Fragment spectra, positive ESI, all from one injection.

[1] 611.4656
main peaks: 611.4650 [precursor]
other peaks: 609.4662	609.3554	608.4510	573.4054	543.4072	519.4763 [C34H63O3+]	389.2639	344.2267	331.2635 [C22H35O2+]	331.2239 [C19H32NaO3+]	313.2552	291.2320 [C19H31O2+]	291.1917 [C16H28NaO3+]	289.2176	279.1927 [C15H28NaO3+]	277.1798 [C17H25O3+]	263.1609 [C14H24NaO3+]	249.1838 [C16H25O2+]	237.1859	235.2037 [C14H28NaO+]	209.0767	177.1623	175.1458	163.1481	153.1296	149.1324	147.1167
Result: Ion formula probably C37H64NaO5+. RT = 389 s

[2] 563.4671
main peaks: 561.4493	291.2328	277.2167 [C18H29O2+]	263.2364 [C18H31O+]	236.2083	235.2057 [C16H27O+]
other peaks: 561.3983	331.2628 [C22H35O2+]
Result: Ion formula probably C35H63O5+. RT = 403 s

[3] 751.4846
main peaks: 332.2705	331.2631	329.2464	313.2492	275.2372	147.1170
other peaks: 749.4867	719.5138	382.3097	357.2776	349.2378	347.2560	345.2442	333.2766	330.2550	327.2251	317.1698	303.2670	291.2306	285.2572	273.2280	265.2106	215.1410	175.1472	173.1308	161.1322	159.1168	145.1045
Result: Unknown. RT = 417 s

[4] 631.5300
main peaks: 331.2632 [C22H35O2+]	323.2724 [C24H35+]	276.2408	275.2371 [C19H31O+]
other peaks: 629.5020	359.2959	342.2866	341.2853	332.2654	324.2786	265.2182	259.2076	219.2138	161.1302	149.1336	145.1002
Result: Ion formula probably C40H71O5+. RT = 429 s

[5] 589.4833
main peaks: 331.2639	276.2402	275.2370 [C19H31O+]
other peaks: 571.4711 [C37H63O4+]	515.4463 [C34H59O3+]	332.2680	313.2536	291.2323 [C19H31O2+]	259.2062 [C18H27O+]	161.1317	149.1322	147.1167	145.1006
Result: Ion formula probably C37H65O5+. RT = 391 s

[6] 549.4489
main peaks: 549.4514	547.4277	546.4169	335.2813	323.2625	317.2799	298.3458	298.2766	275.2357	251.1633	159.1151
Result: Ion formula probably C32H62NaO5+. This ion alone may not settle the call. Some main peaks are unassigned, so the spectrum may be mixed. RT = 396 s

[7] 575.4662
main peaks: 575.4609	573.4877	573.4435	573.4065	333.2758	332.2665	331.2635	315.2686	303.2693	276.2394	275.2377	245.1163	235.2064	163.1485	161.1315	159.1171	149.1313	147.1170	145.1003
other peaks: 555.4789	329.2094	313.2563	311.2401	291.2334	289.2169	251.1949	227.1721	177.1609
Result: No annotation. RT = 407 s

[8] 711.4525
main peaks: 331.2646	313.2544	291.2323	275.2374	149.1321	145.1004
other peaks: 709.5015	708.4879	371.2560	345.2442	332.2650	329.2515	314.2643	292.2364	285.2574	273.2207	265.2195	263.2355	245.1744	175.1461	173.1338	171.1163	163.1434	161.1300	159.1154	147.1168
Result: By mass alone: 171.1163 C13H15+. RT = 412 s

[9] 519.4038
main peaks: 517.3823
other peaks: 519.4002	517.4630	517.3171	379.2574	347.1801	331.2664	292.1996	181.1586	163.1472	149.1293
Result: Ion formula probably C30H56NaO5+. This ion alone may not settle the call. RT = 379 s

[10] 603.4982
main peaks: 331.2635 [C22H35O2+]	276.2394	275.2371 [C19H31O+]
other peaks: 585.4861 [C38H65O4+]	529.4626	332.2630	313.2520 [C22H33O+]	265.2163 [C17H29O2+]	259.2065	159.1161	149.1323	147.1170	145.1005
Result: Likely formula C38H66O5 ([M+H]+, ion C38H67O5+). RT = 403 s

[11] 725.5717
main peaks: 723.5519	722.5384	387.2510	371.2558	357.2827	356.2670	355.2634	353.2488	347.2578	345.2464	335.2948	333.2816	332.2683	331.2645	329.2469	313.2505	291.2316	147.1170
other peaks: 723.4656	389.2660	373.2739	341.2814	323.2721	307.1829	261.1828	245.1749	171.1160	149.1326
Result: The ion is C46H77O6+. RT = 401 s

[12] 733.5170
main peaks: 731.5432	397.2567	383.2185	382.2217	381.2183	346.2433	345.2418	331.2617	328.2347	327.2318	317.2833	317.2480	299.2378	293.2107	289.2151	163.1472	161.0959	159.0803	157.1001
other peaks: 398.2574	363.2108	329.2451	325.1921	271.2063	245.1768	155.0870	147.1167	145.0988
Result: Unassigned. RT = 435 s

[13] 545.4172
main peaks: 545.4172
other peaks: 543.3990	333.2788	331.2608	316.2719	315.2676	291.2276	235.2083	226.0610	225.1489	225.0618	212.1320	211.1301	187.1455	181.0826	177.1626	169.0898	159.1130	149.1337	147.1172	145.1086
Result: No confident match or formula. RT = 401 s

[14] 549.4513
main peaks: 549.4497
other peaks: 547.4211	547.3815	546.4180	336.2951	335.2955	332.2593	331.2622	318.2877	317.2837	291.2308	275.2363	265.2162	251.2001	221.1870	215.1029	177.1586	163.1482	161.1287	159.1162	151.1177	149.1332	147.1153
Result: Ion formula probably C34H61O5+. RT = 393 s

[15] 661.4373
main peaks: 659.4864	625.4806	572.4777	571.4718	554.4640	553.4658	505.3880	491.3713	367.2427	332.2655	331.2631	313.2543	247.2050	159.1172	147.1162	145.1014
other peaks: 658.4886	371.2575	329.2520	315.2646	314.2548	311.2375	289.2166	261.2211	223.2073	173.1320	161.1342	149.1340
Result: By mass alone: 173.1320 C13H17+. RT = 402 s

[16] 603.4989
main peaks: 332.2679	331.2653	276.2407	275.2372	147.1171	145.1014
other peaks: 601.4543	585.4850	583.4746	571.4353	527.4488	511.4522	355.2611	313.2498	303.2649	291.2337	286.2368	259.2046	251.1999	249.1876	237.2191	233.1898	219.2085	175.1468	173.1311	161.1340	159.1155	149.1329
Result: Not annotated. RT = 406 s

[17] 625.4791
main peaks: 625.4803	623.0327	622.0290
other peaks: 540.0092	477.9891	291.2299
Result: Ion formula probably C38H66NaO5+. This ion alone may not settle the call. Some main peaks are unassigned, so the spectrum may be mixed. RT = 400 s

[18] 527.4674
main peaks: 491.4474	473.4365	255.2320 [C16H31O2+]	251.2367 [C17H31O+]	238.2238	237.2209 [C16H29O+]	223.2047 [C15H27O+]	220.2147	219.2114 [C16H27+]	205.1949 [C15H25+]	181.1583 [C12H21O+]	177.1635 [C13H21+]	167.1419 [C11H19O+]	163.1480	153.1274 [C10H17O+]	149.1319
other peaks: 492.4460	474.4367	445.4380	256.2363	241.2162 [C15H29O2+]	233.2262 [C17H29+]	199.1679	195.1745 [C13H23O+]	171.1378 [C10H19O2+]	164.1515	157.1202	150.1356
Result: Likely formula C32H62O5 ([M+H]+, ion C32H63O5+). RT = 391 s

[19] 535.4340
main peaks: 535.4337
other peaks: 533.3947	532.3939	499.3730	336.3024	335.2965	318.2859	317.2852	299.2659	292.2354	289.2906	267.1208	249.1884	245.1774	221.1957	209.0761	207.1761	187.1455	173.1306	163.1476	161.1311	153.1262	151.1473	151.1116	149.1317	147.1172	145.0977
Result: By mass alone: 151.1116 C10H15O+. RT = 378 s

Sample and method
MS platform: maXis
Study design: Synthetic mixtures of acyl esters were made by esterification with fatty acids of different chain lengths and analysed by LC-MS/MS to create reference MS/MS spectra. These spectra support reverse metabolomics searches of public data. No biological comparison is designed.
Run type: standard
Material: synthetic acyl ester mixture with fatty acid C22:3
Method: LC-MS/MS, maXis Q-ToF, positive mode
Study: Synthetic mixtures of acyl esters
